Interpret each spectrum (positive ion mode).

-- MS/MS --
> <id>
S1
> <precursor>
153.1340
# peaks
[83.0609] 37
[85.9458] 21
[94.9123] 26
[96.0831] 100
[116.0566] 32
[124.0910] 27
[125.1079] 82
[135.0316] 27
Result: Unknown. Elutes at 383 s.

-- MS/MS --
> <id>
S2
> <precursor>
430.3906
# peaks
[90.9771] 71
[91.9815] 9
[124.1180] 9
[158.9659] 26
[184.8886] 19
[226.9573] 14
[227.9508] 9
[276.0920] 9
[311.2943] 100 <C20H39O2+>
[312.3025] 36
Result: [M]+ of C25H52NO4; a weak lead is bis(2-hydroxyethyl)-methyl-(2-octadecanoyloxyethyl)azanium, CCCCCCCCCCCCCCCCCC(=O)OCC[N+](C)(CCO)CCO or something close to it. This scan alone may not settle the call. (p = 0.52). Elutes at 383 s.
Ranked candidates: bis(2-hydroxyethyl)-methyl-(2-octadecanoyloxyethyl)azanium, CCCCCCCCCCCCCCCCCC(=O)OCC[N+](C)(CCO)CCO as [M]+: 52%; 2-(2-prop-2-enoxyethoxy)ethyl octadecanoate, C=CCOCCOCCOC(=O)CCCCCCCCCCCCCCCCC as [M+NH4]+: 3%; 2-[2-[2-(methylamino)ethoxy]ethoxy]ethyl octadecanoate, CCCCCCCCCCCCCCCCCC(=O)OCCOCCOCCNC as [M+H]+: 3%; none of these: 42%

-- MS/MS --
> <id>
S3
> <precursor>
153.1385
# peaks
[93.0449] 2
[95.0530] 2
[96.0814] 5 <C6H10N+>
[111.0904] 4
[113.1131] 4
[119.0401] 3
[119.0607] 2
[125.1075] 19 <C7H13N2+>
[137.1080] 2 <C8H13N2+>
[153.1396] 100 <precursor>
Result: Composition C9H17N2+; not identified further. This scan alone may not settle the call. (p = 0.98). Elutes at 411 s.

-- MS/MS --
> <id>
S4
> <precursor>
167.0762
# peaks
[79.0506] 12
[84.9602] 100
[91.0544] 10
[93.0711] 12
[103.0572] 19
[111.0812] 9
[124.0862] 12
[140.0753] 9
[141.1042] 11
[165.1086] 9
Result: Fragments with one fitting formula: 91.0544 C7H7+. Elutes at 287 s.

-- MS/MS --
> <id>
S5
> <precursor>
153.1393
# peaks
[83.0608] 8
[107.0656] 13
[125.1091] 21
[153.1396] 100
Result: Tentative composition C9H17N2+. Elutes at 373 s.

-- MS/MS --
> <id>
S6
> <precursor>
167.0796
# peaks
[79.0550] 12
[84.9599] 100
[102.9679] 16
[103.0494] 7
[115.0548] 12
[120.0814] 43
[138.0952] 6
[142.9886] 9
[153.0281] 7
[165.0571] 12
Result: Fragments with one fitting formula: 103.0494 C3H7N2O2+. Elutes at 334 s.

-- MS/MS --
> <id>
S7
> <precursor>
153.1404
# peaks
[96.0805] 19 <C6H10N+>
[97.0866] 5
[98.0832] 10
[109.0807] 4
[111.0917] 5 <C6H11N2+>
[113.1075] 5 <C6H13N2+>
[124.0880] 5
[125.1019] 7
[137.1013] 5
[153.1391] 100 <precursor>
Result: Tentative composition C9H17N2+. (p = 0.87). Elutes at 395 s.

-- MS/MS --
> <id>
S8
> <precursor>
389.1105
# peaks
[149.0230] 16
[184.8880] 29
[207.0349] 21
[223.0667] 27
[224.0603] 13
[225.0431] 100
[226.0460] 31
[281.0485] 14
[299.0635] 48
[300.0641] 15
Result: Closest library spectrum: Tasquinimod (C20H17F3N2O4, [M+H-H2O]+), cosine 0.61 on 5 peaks; too weak to name it. Elutes at 394 s.

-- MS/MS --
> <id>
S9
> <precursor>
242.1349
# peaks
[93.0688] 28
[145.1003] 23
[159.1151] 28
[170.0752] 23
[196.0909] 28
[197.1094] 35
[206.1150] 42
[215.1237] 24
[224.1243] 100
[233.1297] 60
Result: Mass differences fit H2O to 224.1243, HCN to 215.1237. Elutes at 289 s.

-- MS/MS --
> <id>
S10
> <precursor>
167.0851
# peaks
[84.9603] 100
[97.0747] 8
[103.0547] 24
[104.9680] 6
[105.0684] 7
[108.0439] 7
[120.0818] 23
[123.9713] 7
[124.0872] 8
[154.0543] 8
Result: Fragments with one fitting formula: 103.0547 C8H7+. Elutes at 340 s.

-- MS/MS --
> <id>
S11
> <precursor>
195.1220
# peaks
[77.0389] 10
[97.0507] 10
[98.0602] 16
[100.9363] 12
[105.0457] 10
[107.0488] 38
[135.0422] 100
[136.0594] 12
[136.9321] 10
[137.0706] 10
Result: Fragments with one fitting formula: 98.0602 C5H8NO+, 97.0507 C3H5N4+, 77.0389 C6H5+. Elutes at 345 s.

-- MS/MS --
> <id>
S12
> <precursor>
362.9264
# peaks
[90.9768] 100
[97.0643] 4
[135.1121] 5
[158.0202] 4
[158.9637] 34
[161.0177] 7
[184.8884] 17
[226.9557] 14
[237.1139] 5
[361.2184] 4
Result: Reads as inorganic or metal-containing ion. (p = 0.80). Elutes at 411 s.

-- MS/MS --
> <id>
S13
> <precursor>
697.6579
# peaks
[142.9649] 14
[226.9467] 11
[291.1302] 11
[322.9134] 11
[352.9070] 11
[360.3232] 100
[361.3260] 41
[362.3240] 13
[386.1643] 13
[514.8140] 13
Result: Composition C44H86N2NaO2+; not identified further. This scan alone may not settle the call. Some main peaks are unassigned, so the spectrum may be mixed. Elutes at 388 s.

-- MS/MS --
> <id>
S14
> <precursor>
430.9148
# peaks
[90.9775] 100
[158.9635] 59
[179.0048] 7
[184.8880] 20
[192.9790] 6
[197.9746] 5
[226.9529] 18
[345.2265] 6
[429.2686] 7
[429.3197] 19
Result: Reads as inorganic or metal-containing ion. (p = 0.80). Elutes at 407 s.

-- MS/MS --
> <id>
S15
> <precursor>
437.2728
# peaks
[93.0707] 14 <C7H9+>
[355.2642] 100 <C24H35O2+>
[356.2693] 37
[373.2740] 13 <C24H37O3+>
[409.1824] 59
[410.1830] 10
[427.1880] 32
[428.2039] 12
[434.2833] 41
[435.2849] 10
Result: Tentative composition C25H41O4S+. This scan alone may not settle the call. (p = 0.77). Elutes at 294 s.

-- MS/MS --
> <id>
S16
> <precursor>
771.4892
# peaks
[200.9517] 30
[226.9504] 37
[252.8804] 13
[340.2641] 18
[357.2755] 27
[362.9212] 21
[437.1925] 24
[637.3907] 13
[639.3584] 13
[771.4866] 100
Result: Tentative composition C40H72N2O10P+. This scan alone may not settle the call. Elutes at 396 s.

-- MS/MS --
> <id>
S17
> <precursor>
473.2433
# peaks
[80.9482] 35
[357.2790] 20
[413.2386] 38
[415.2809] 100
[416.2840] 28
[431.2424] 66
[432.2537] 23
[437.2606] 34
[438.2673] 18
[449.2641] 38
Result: No annotation. Elutes at 360 s.

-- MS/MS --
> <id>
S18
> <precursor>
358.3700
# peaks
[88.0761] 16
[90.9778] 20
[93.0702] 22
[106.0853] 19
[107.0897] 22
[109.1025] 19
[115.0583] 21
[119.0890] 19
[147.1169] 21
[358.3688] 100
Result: Tentative composition C22H48NO2+. This scan alone may not settle the call. Elutes at 377 s.

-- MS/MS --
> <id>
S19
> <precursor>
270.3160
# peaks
[102.1280] 2 <C6H16N+>
[114.1316] 2
[184.2098] 4
[186.2220] 45 <C12H28N+>
[187.2241] 4
[270.3160] 100 <precursor>
Result: Composition C18H40N+; not identified further. This scan alone may not settle the call. (p = 0.97). Elutes at 325 s.

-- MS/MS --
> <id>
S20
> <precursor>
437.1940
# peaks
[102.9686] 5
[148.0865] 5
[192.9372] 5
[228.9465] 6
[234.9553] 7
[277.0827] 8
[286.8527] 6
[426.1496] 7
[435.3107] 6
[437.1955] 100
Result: Tentative composition C24H30NaO6+. This scan alone may not settle the call. Elutes at 328 s.

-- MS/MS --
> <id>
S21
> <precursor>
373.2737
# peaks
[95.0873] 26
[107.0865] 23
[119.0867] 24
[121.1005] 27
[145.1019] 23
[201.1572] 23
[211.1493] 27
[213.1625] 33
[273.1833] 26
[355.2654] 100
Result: Composition C24H37O3+; not identified further. Elutes at 338 s.

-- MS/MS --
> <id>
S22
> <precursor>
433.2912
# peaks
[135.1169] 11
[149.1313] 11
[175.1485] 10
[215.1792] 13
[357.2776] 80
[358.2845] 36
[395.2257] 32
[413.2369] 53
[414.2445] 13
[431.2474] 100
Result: Tentative composition C24H42NaO5+. Another ion of the same compound would help confirm this. Some main peaks are unassigned, so the spectrum may be mixed. Elutes at 357 s.

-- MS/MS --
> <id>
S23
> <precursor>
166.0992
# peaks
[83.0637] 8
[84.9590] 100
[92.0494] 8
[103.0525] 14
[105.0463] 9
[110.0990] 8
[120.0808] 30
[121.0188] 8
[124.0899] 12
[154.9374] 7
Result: Fragments with one fitting formula: 120.0808 C8H10N+, 92.0494 C6H6N+. Commonly read as 120.0808 (phenylalanine immonium), though other structures fit. Elutes at 322 s.

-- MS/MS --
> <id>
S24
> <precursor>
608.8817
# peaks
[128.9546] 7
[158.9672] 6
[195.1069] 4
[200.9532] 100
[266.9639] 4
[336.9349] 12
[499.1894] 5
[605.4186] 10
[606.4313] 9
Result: Reads as inorganic or metal-containing ion. This scan alone may not settle the call. (p = 0.78). Elutes at 406 s.

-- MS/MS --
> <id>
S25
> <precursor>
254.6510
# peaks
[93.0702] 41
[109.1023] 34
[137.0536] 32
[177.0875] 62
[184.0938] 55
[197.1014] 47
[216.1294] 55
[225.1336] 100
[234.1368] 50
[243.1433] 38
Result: Unknown. Elutes at 358 s.

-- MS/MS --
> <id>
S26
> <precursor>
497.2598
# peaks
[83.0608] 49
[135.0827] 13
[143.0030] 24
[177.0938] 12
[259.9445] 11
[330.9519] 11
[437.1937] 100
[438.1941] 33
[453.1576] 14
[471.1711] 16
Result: Fragments with one fitting formula: 83.0608 C4H7N2+. Elutes at 333 s.

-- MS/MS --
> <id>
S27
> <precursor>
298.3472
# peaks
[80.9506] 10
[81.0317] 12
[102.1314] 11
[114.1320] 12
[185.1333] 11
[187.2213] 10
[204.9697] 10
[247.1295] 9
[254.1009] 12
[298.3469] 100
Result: Tentative composition C20H44N+. Elutes at 349 s.

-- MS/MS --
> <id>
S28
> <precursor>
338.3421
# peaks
[81.0704] 50 <C6H9+>
[83.0858] 100 <C6H11+>
[95.0849] 64 <C7H11+>
[97.0649] 52 <C6H9O+>
[97.1013] 90 <C7H13+>
[107.0858] 51 <C8H11+>
[111.1169] 64 <C8H15+>
[121.1005] 49 <C9H13+>
[135.1161] 66 <C10H15+>
[338.3425] 64 <precursor>
Result: Tentatively the lipid FA 22:1 amide (C22H43NO, [M+H]+). (p = 0.55). Elutes at 385 s.

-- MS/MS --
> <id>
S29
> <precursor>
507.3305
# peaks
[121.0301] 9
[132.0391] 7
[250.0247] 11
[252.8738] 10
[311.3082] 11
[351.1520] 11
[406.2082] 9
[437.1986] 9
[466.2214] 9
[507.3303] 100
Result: Tentative composition C29H47O7+. This scan alone may not settle the call. Elutes at 399 s.

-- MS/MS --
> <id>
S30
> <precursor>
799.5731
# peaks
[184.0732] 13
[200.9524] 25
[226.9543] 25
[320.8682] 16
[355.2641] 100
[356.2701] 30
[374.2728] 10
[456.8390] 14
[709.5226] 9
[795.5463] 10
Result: Tentative composition C48H79O9+. This scan alone may not settle the call. Elutes at 412 s.

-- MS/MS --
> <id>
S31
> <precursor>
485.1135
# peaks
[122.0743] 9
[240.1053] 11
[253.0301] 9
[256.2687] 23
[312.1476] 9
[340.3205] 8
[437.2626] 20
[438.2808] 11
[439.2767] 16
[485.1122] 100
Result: Tentative composition C23H21F3N2NaO3S+. Another ion of the same compound would help confirm this. Elutes at 410 s.

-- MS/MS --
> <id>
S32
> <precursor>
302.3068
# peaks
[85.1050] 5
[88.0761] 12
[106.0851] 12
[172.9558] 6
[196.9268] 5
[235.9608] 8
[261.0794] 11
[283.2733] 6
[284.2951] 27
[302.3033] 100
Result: Tentative composition C18H40NO2+. Elutes at 305 s.

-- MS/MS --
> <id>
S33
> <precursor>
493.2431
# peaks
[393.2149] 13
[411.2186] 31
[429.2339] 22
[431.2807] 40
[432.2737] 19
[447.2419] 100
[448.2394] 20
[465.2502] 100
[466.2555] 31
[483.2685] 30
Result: Tentative composition C27H33N4O5+. This scan alone may not settle the call. Elutes at 296 s.

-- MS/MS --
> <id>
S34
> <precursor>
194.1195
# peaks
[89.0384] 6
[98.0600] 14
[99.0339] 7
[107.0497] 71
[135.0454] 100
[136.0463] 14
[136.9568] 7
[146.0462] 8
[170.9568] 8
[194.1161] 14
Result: Mass differences fit C3H9N to 135.0454. Fragments with one fitting formula: 107.0497 C7H7O+. Elutes at 299 s.

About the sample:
Species: Cutibacterium acnes
MS platform: maXis
Sample metadata: strain: Propionibacterium acnes HL002PA3; time: 72 h anaerobic incubation; material: bacterial culture; method: polar C18 reverse phase, positive ESI, maXis Q-ToF; extract: methanol; medium: reinforced clostridial medium with bile salts
Study: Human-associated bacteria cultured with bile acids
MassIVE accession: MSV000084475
